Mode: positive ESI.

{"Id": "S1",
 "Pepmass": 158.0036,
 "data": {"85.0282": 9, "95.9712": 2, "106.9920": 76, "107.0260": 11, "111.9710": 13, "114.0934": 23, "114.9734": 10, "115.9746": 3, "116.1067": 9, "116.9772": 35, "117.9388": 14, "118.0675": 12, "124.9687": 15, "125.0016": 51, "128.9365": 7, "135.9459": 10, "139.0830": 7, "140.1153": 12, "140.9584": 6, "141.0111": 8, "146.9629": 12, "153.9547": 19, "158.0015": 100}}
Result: Reads as inorganic or metal-containing ion. A better scan would help confirm this. It comes off at 1.7 min.

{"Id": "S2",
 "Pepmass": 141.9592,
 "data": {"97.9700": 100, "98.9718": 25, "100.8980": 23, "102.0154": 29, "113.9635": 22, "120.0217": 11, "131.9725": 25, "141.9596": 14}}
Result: Reads as inorganic or metal-containing ion. It comes off at 1.6 min.

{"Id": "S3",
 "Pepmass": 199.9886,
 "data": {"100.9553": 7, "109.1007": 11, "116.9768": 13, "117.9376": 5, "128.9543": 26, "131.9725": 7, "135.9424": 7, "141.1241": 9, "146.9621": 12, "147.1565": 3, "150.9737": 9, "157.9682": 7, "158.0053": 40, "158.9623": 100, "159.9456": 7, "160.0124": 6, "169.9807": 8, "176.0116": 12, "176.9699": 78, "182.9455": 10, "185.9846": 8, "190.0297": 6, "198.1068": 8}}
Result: Reads as inorganic or metal-containing ion. It comes off at 1.7 min.

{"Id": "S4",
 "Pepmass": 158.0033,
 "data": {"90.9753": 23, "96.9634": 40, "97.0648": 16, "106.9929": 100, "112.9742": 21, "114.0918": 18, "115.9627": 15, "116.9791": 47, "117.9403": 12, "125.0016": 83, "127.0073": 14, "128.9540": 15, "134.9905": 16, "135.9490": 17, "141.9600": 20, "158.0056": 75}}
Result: Reads as inorganic or metal-containing ion. A better scan would help confirm this. It comes off at 1.6 min.

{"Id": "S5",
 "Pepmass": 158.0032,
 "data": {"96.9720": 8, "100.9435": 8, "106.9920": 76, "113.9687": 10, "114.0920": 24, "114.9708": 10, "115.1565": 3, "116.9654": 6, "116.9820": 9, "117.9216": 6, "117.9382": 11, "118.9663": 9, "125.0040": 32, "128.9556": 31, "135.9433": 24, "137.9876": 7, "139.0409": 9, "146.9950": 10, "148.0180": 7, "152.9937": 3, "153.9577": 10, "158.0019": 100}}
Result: Reads as inorganic or metal-containing ion. A better scan would help confirm this. It comes off at 1.9 min.

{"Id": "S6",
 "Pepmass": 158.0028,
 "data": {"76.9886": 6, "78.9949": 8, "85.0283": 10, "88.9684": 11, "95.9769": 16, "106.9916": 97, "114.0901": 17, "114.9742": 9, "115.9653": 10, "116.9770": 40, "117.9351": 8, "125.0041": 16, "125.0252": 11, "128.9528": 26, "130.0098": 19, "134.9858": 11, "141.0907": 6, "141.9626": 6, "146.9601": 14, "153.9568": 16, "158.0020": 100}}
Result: Reads as inorganic or metal-containing ion. A better scan would help confirm this. It comes off at 1.7 min.

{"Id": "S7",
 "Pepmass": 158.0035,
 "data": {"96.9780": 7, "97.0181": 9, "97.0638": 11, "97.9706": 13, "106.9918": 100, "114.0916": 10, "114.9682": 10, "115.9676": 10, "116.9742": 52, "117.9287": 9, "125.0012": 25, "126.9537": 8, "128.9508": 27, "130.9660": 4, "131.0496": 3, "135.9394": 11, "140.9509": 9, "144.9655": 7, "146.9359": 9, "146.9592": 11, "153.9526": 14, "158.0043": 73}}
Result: Reads as inorganic or metal-containing ion. A better scan would help confirm this. It comes off at 1.8 min.

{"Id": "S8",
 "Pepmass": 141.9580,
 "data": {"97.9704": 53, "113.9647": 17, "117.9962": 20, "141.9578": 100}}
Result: Reads as inorganic or metal-containing ion. A better scan would help confirm this. It comes off at 1.6 min.

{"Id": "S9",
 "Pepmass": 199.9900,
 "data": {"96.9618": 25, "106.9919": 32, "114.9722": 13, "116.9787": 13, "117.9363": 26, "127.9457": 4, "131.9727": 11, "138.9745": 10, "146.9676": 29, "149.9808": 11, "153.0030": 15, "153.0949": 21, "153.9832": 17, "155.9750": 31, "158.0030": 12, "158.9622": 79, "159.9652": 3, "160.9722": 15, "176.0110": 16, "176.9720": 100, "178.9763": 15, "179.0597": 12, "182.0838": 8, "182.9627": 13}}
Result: Mass differences fit NH3 to 182.9627, CH2O2 to 153.9832. No confident formula. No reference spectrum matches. It comes off at 1.6 min.

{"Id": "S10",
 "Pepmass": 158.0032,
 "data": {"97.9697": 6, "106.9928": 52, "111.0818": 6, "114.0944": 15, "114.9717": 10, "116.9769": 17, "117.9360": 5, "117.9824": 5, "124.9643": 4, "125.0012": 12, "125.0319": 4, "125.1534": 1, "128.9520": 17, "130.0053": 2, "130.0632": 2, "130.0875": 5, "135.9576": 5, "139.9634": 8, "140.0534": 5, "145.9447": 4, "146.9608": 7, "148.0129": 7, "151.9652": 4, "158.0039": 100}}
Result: Reads as inorganic or metal-containing ion. A better scan would help confirm this. It comes off at 1.6 min.

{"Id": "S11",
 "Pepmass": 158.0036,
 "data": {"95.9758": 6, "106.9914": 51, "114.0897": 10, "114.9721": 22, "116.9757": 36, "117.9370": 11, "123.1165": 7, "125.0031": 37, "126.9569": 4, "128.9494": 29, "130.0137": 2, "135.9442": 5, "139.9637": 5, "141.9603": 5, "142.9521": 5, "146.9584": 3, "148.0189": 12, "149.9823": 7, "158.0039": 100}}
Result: Reads as inorganic or metal-containing ion. It comes off at 1.7 min.

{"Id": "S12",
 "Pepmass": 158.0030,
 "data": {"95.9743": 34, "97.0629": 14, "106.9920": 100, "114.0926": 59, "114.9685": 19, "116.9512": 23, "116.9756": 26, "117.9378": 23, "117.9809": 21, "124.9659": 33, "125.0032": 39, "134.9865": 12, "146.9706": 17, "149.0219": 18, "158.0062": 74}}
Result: Reads as inorganic or metal-containing ion. A better scan would help confirm this. It comes off at 1.7 min.

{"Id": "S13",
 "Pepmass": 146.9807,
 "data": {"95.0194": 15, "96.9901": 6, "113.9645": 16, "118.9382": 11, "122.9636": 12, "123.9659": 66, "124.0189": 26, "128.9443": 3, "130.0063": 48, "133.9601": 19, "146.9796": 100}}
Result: Reads as inorganic or metal-containing ion. A better scan would help confirm this. It comes off at 1.8 min.

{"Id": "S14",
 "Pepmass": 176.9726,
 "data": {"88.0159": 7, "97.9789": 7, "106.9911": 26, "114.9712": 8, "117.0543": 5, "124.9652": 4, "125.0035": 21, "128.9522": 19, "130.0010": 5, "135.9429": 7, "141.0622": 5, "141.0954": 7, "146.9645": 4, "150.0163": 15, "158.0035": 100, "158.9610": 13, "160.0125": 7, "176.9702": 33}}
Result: Mass differences fit H2O to 158.9610. No confident formula. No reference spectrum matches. It comes off at 1.7 min.

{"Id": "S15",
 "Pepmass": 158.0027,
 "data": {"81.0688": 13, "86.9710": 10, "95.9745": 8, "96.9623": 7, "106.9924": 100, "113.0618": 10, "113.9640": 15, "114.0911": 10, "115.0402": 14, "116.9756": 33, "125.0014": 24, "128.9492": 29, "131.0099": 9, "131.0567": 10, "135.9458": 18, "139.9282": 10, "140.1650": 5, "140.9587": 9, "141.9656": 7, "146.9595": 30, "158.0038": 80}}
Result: Reads as inorganic or metal-containing ion. A better scan would help confirm this. It comes off at 1.8 min.

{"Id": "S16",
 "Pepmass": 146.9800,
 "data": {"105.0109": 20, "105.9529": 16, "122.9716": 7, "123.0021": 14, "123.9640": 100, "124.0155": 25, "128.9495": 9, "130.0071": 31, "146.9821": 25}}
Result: Reads as inorganic or metal-containing ion. It comes off at 1.8 min.

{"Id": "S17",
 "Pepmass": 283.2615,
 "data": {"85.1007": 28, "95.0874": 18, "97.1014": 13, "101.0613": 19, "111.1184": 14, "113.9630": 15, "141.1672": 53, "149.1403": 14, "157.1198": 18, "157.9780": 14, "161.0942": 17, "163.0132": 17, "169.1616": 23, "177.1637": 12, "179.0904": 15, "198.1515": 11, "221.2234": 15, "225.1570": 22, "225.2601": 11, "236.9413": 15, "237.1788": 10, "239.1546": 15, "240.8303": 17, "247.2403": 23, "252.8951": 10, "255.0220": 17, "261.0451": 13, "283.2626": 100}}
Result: Tentative composition C18H35O2+. A better scan would help confirm this. Some main peaks are unassigned, so the spectrum may be mixed. It comes off at 1.6 min.

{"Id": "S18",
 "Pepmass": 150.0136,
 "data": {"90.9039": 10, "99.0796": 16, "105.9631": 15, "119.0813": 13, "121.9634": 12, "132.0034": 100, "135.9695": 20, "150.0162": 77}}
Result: Mass differences fit H2O to 132.0034. No confident formula. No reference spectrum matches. It comes off at 1.6 min.

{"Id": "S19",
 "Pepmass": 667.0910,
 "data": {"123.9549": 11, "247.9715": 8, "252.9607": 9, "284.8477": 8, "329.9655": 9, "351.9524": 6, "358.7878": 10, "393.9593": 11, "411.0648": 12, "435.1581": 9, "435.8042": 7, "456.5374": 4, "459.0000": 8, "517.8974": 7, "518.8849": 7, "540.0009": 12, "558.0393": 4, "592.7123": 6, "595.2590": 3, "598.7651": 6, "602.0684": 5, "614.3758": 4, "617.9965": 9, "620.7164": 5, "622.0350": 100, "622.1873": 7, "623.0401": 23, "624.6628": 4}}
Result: Mass differences fit C2H7N to 622.0350. No confident formula. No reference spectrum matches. It comes off at 1.9 min.

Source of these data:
Mass spectrometer: maXis
Run type: blank
Method: C18 reverse phase, ESI positive, maXis
Study: Children Saliva
Repository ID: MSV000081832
